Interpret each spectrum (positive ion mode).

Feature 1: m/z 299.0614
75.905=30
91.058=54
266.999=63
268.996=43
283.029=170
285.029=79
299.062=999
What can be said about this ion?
Reads as metal adduct ion. Retention time: 9.3 min.

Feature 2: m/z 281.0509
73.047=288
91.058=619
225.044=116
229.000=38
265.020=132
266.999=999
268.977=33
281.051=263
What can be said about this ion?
Reads as siloxane background ion. Retention time: 9.3 min.

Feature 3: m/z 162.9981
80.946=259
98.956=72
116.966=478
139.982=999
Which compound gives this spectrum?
Reads as inorganic or metal-containing ion. Retention time: 9.3 min.

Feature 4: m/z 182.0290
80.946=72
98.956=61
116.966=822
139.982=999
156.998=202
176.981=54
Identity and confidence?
Reads as inorganic or metal-containing ion. Retention time: 9.3 min.

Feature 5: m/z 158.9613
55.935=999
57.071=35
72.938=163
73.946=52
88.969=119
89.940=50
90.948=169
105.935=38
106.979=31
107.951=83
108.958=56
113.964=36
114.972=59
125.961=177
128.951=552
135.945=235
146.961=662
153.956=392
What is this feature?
Reads as inorganic or metal-containing ion. Retention time: 9.3 min.

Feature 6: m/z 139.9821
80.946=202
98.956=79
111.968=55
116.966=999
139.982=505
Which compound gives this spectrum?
Reads as inorganic or metal-containing ion. Retention time: 9.3 min.

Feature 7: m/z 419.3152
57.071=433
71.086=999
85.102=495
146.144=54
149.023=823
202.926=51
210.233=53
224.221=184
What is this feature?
Ion C26H43O4+, likely [M+H]+ of C26H42O4; structure open. Retention time: 9.3 min.
Annotated peaks: 57.071 C4H9+ | 71.086 C5H11+ | 85.102 C6H13+ | 149.023 C8H5O3+
Chance of each structure for C26H42O4 [M+H]+: Diisononyl phthalate, CC(C)CCCCCCOC(=O)c1ccccc1C(=O)OCCCCCCC(C)C: 0.30 | Bis(3,5,5-trimethylhexyl) phthalate, CC(CCOC(=O)c1ccccc1C(=O)OCCC(C)CC(C)(C)C)CC(C)(C)C: 0.05 | bis(2,4-dimethylheptyl) benzene-1,2-dicarboxylate, CCCC(C)CC(C)COC(=O)c1ccccc1C(=O)OCC(C)CC(C)CCC: 0.03 | not listed: 0.62

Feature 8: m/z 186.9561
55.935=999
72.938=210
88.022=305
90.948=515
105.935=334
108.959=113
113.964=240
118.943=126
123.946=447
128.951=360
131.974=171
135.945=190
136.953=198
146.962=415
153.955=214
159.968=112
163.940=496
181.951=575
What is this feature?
Reads as inorganic or metal-containing ion. Retention time: 9.4 min.

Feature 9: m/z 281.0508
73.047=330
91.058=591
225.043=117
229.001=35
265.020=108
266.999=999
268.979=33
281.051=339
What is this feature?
Reads as siloxane background ion. Retention time: 9.4 min.

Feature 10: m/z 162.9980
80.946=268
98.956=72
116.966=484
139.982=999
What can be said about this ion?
Reads as inorganic or metal-containing ion. Retention time: 9.4 min.

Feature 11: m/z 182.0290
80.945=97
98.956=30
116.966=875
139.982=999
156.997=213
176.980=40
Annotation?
Reads as inorganic or metal-containing ion. Retention time: 9.4 min.

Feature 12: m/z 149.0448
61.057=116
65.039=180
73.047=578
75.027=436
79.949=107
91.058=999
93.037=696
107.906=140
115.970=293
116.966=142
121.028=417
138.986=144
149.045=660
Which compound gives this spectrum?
No annotation. Retention time: 9.4 min.

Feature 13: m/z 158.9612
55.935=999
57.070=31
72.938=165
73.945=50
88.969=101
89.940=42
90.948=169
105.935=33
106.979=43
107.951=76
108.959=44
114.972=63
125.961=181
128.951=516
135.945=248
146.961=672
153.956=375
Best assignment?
Reads as inorganic or metal-containing ion. Retention time: 9.4 min.

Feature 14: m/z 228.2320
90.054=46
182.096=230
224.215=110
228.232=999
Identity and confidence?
Tentative composition C14H30NO+. A better scan would help confirm this. Retention time: 9.4 min.

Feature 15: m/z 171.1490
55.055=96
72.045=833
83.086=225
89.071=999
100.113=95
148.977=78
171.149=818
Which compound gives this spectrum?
Ion C9H19N2O+, likely [M+H]+ of C9H18N2O; structure open. Retention time: 9.4 min.
Annotated peaks: 55.055 C4H7+ (loss of C5H12N2O) | 72.045 C3H6NO+ (loss of C6H13N) | 83.086 C6H11+ (loss of C3H8N2O) | 89.071 C3H9N2O+ (loss of C6H10) | 100.113 C6H14N+ (loss of C3H5NO) | 171.149 precursor
Chance of each structure for C9H18N2O [M+H]+: 3-Cyclohexyl-1,1-dimethylurea, CN(C)C(=O)NC1CCCCC1: 0.28 | not listed: 0.72

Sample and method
The study covers: Botrytis cinerea, Bacillus subtilis
Mass spectrometer: Q Exactive HF
Method: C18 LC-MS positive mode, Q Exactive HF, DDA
Project: Botrytis-Bacillus - Interaction
Repository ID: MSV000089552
